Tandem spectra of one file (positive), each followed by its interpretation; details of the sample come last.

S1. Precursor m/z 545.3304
	[545.3297,100.0] <C26H50NaO10+ precursor>
	[442.2087,1.9]
	[354.1542,1.7]
	[321.1731,1.5]
	[236.1014,1.5]
	[232.0731,2.6] <C13H12O4+•>
	[140.0695,2.9]
	[133.0871,2.4]
	[115.0767,2.2]
	[89.0605,7.6] <C4H9O2+>
	[87.0453,1.8]
	[85.0291,1.7] <C4H5O2+>
[M+Na]+ of C26H50O10; best candidate, uncertain: bis[2-[2-(2-butoxyethoxy)ethoxy]ethyl] hexanedioate, CCCCOCCOCCOCCOC(=O)CCCCC(=O)OCCOCCOCCOCCCC. (p = 0.65). RT = 3.2 min

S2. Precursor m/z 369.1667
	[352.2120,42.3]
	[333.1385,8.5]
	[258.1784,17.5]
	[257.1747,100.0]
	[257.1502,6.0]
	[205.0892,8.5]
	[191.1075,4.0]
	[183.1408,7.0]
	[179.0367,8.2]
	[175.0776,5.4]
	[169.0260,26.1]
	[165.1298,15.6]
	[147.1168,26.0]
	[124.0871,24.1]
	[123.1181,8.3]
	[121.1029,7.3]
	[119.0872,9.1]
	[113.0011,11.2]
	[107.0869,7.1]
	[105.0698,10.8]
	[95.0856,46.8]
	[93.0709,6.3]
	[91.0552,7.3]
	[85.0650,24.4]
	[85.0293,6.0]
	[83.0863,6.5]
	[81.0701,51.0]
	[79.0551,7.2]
Small ions: 147.1168 C11H15+, 105.0698 C8H9+, 95.0856 C7H11+, 93.0709 C7H9+, 91.0552 C7H7+, 85.0293 C4H5O2+, 83.0863 C6H11+, 81.0701 C6H9+, 79.0551 C6H7+. RT = 3.1 min

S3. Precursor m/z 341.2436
	[341.2439,100.0] <C18H33N2O4+ precursor>
	[313.0755,8.3]
	[310.2209,21.0]
	[309.2169,91.7] <C17H29N2O3+ (CH4O lost)>
	[307.2677,7.9]
	[293.1930,14.9]
	[292.1901,58.4] <C17H26NO3+ (CH7NO lost)>
	[291.2099,7.5]
	[255.1621,3.8]
	[250.1478,9.2]
	[223.1357,7.3]
	[191.1095,10.2]
	[188.0708,10.4]
	[176.0703,3.7] <C10H10NO2+ (C8H23NO2 lost)>
	[173.0980,3.4]
	[137.0613,3.7]
	[125.1084,4.6] <C7H13N2+>
	[123.1178,4.0] <C9H15+>
	[121.1026,8.6]
	[119.0867,3.5]
	[109.1022,4.4] <C8H13+>
	[107.0867,3.9]
	[107.0500,3.7] <C7H7O+>
	[95.0864,10.5] <C7H11+>
	[95.0499,4.3] <C6H7O+>
	[93.0706,3.7] <C7H9+>
	[85.0287,14.5] <C4H5O2+>
	[81.0709,10.2] <C6H9+>
Best ion formula, uncertain: C18H33N2O4+. This spectrum alone may not be enough to confirm it. (p = 0.65). RT = 3.1 min

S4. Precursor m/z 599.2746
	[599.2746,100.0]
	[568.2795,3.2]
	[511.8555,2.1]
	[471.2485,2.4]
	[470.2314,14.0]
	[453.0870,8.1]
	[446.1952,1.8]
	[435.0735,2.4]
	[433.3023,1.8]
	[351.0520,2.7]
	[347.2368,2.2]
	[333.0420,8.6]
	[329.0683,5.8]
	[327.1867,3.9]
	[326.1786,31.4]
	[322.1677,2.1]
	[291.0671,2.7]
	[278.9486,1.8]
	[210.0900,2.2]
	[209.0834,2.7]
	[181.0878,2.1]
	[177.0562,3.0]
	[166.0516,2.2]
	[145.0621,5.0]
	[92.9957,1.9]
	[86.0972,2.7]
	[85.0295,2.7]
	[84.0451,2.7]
Neutral losses: C5H7NO3 to 470.2314. Small ions: 86.0972 C5H12N+, 85.0295 C4H5O2+, 84.0451 C4H6NO+. RT = 3.2 min

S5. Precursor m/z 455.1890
	[455.1882,51.7] <C20H32NaO10+ precursor>
	[447.3542,2.6]
	[350.1334,2.1]
	[304.0771,8.7]
	[303.0681,100.0] <C10H16NaO9+ (C10H16O lost)>
	[301.0521,16.9] <C10H14NaO9+ (C10H18O lost)>
	[163.0411,3.1]
	[127.0400,3.4]
	[88.1133,2.1]
Likely formula C20H32O10 ([M+Na]+, ion C20H32NaO10+). (p = 0.73). RT = 3.2 min

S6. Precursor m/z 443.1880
	[427.1089,2.1]
	[409.1008,5.6]
	[339.0920,2.1]
	[313.0720,8.0]
	[305.2144,2.5]
	[282.1392,17.4]
	[281.1358,100.0] <C13H22NaO5+ (C6H10O5 lost)>
	[281.1068,5.3]
	[270.2102,2.1]
	[250.9420,2.2]
	[177.0549,3.2]
	[140.0700,7.3]
Likely formula C19H32O10 ([M+Na]+, ion C19H32NaO10+). A better scan would help confirm this. (p = 0.91). RT = 3.2 min

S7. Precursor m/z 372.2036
	[299.2061,8.5]
	[294.1755,31.9]
	[276.1590,65.5] <C16H22NO3+ (C2H8O4 lost)>
	[269.1392,37.8] <C14H21O5+ (C4H9NO2 lost)>
	[194.0449,100.0] <C9H8NO4+ (C9H22O3 lost)>
	[193.1252,31.0]
	[177.0548,57.9] <C10H9O3+ (C8H21NO4 lost)>
	[175.1130,9.3] <C12H15O+ (C6H15NO6 lost)>
	[166.0526,85.4]
	[165.1296,7.8]
	[147.1181,8.9]
	[147.0463,29.1]
	[145.0300,10.9]
	[133.1023,13.4] <C10H13+>
	[123.1177,9.0] <C9H15+>
	[121.0661,8.3]
	[119.0865,8.7] <C9H11+>
	[109.1020,8.5] <C8H13+>
	[109.0657,8.1] <C7H9O+>
	[105.0711,12.6]
	[95.0859,7.4] <C7H11+>
	[95.0502,28.1] <C6H7O+>
	[93.0707,8.3] <C7H9+>
	[91.0551,8.3] <C7H7+>
	[86.0972,14.1] <C5H12N+>
	[85.0290,10.3] <C4H5O2+>
	[83.0496,8.4] <C5H7O+>
	[81.0705,14.3] <C6H9+>
Best ion formula, uncertain: C18H30NO7+. A better scan would help confirm this. (p = 0.65). RT = 3.1 min

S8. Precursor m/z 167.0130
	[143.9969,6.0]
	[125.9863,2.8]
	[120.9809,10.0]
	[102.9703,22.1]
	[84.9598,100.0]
Likely inorganic or metal-containing ion. (p = 0.80). RT = 3.1 min

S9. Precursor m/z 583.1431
	[583.1428,100.0] <C27H28NaO13+ precursor>
	[482.1192,1.6]
	[481.1090,11.0] <C23H22NaO10+ (C4H6O3 lost)>
	[439.0982,4.0] <C21H20NaO9+ (C6H8O4 lost)>
	[438.0884,21.6]
	[437.0847,79.8] <C21H18NaO9+ (C6H10O4 lost)>
	[437.0018,2.4]
	[420.0778,7.4]
	[419.0744,28.4] <C21H16NaO8+ (C6H12O5 lost)>
	[393.0661,4.0]
	[391.0864,3.8]
	[365.0690,5.7]
	[363.0489,8.0]
	[348.1852,2.2]
	[347.0592,1.7]
	[336.0620,5.3]
	[335.0519,22.9] <C17H12NaO6+>
	[334.0426,10.3] <C17H11NaO6+•>
	[333.0366,16.1] <C17H10NaO6+>
	[318.0464,11.0]
	[317.0421,49.8] <C17H10NaO5+>
	[306.0536,5.8]
	[305.0416,14.1] <C16H10NaO5+>
	[292.0373,2.1]
	[140.0701,2.0]
	[85.0287,6.6] <C4H5O2+>
Likely formula C27H28O13 ([M+Na]+, ion C27H28NaO13+). Likely class: Flavonoids. (p = 0.99). RT = 3.1 min.
Candidates for C27H28O13 [M+Na]+, with the chance of each: Apimaysin, CC1OC(c2c(O)cc3oc(-c4ccc(O)cc4)cc(=O)c3c2O)C(OC2OC(C)C(O)C(O)C2O)C(O)C1=O 28% | CC1OC(c2c(O)cc(O)c3c(=O)cc(-c4ccc(O)cc4)oc23)C(OC2OC(C)C(O)C(O)C2O)C(O)C1=O (in silico) 6% | other 66%

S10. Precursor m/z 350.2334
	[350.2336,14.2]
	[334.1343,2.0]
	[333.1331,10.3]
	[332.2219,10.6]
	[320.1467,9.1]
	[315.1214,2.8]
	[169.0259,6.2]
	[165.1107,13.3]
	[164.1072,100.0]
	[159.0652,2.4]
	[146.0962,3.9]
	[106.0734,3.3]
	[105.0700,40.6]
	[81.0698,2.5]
Neutral losses: H2O to 332.2219. Tentative formulas, best first: C20H32NO4+ (55% of fragment height). Under C20H32NO4+: peaks explained: 332.2219 C20H30NO3+, 164.1072 C10H14NO+, 105.0700 C8H9+. RT = 3.1 min

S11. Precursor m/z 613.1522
	[613.1537,100.0] <C28H30NaO14+ precursor>
	[511.1307,8.0]
	[468.0978,22.7]
	[467.0951,59.5] <C22H20NaO10+ (C6H10O4 lost)>
	[450.1003,8.1]
	[449.0841,22.2] <C22H18NaO9+ (C6H12O5 lost)>
	[434.1095,6.5]
	[433.1071,3.4]
	[416.1037,10.3]
	[415.0952,5.9]
	[414.0974,2.8]
	[398.0886,3.4]
	[397.0885,7.8] <C19H18NaO8+>
	[396.0854,6.8]
	[395.0756,13.5]
	[393.0641,3.4]
	[366.0711,2.9]
	[365.0624,19.6] <C18H14NaO7+>
	[364.0568,4.0]
	[363.0545,11.7]
	[348.0623,9.1]
	[347.0535,38.1]
	[336.0613,3.5]
	[335.0592,12.3]
	[322.0504,3.2]
	[301.0627,3.8]
	[300.0638,11.1] <C16H12O6+•>
	[85.0294,9.7] <C4H5O2+>
Likely formula C28H30O14 ([M+Na]+, ion C28H30NaO14+). (p = 0.84). RT = 3.2 min

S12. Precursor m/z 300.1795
	[284.1892,10.7]
	[283.1740,20.3]
	[282.1695,75.5] <C15H24NO4+ (H2O lost)>
	[266.1783,4.5]
	[265.1632,22.1]
	[264.1593,100.0] <C15H22NO3+ (2 H2O lost)>
	[264.1338,4.3]
	[256.2300,3.9]
	[251.1511,4.2]
	[250.1437,38.3] <C14H20NO3+ (CH6O2 lost)>
	[236.9241,5.3]
	[232.1357,4.2]
	[225.1143,4.7]
	[164.0725,12.5]
	[163.1125,4.2] <C11H15O+ (C4H11NO4 lost)>
	[161.0975,4.6]
	[150.0564,10.6]
	[147.1189,9.9]
	[136.0767,5.5] <C8H10NO+ (C7H16O4 lost)>
	[133.1027,8.7]
	[122.0615,13.9]
	[119.0867,10.1]
	[105.0706,9.1] <C8H9+ (C7H17NO5 lost)>
	[95.0863,5.2] <C7H11+>
	[93.0710,11.8] <C7H9+>
	[91.0552,9.3] <C7H7+>
	[81.0707,10.9] <C6H9+>
	[79.0548,5.3] <C6H7+>
Best ion formula, uncertain: C15H26NO5+. (p = 0.59). RT = 3.2 min

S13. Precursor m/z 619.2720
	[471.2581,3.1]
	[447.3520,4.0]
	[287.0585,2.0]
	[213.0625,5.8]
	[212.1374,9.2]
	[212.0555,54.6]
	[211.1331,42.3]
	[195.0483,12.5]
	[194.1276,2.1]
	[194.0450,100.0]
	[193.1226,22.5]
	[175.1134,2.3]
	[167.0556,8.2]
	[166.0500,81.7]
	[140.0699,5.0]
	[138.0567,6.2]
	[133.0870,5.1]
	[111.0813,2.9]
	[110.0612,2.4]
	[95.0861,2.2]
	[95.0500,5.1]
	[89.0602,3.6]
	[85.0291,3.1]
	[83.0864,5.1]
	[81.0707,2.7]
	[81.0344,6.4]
Small ions: 95.0500 C6H7O+, 83.0864 C6H11+, 81.0344 C5H5O+. RT = 3.2 min

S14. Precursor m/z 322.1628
	[322.1625,100.0] <C15H25NNaO5+ precursor>
	[306.1672,22.9]
	[305.1548,7.6]
	[304.1515,36.0] <C15H23NNaO4+ (H2O lost)>
	[278.2119,0.7]
	[274.1414,1.0]
	[166.0865,2.8] <C9H12NO2+ (C6H13NaO3 lost)>
	[136.1119,1.1]
	[128.1069,2.7] <C7H14NO+ (C8H11NaO4 lost)>
	[120.0809,4.0] <C8H10N+>
	[86.0966,3.0] <C5H12N+>
	[81.0698,0.9]
Best ion formula, uncertain: C15H25NNaO5+. (p = 0.51). RT = 3.2 min

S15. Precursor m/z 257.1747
	[257.1747,16.0] <C14H25O4+ precursor>
	[230.1213,7.6]
	[183.1403,2.4]
	[167.0599,2.5]
	[165.1296,3.3]
	[163.0412,2.4]
	[147.1169,6.7] <C11H15+ (C3H10O4 lost)>
	[140.0681,4.2]
	[123.1183,2.5]
	[121.1025,3.4]
	[119.0868,3.0]
	[106.0732,8.3]
	[105.0700,100.0] <C8H9+ (C6H16O4 lost)>
	[97.0658,5.9] <C6H9O+ (C8H16O3 lost)>
	[95.0856,21.1] <C7H11+ (C7H14O4 lost)>
	[91.0552,2.4]
	[85.0651,7.3] <C5H9O+ (C9H16O3 lost)>
	[81.0701,19.4] <C6H9+ (C8H16O4 lost)>
	[79.0552,2.8]
Best ion formula, uncertain: C14H25O4+. (p = 0.81). RT = 3.1 min

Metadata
Organism: Zea mays with Bacillus subtilis
Instrument: Q-Exactive
Preparation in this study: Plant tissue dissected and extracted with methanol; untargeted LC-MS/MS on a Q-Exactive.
Treatment: Bacillus subtilis inoculation
Material: corn plant tissue
Extract: methanol
Project: Corn-Bacillus Interaction V
Repository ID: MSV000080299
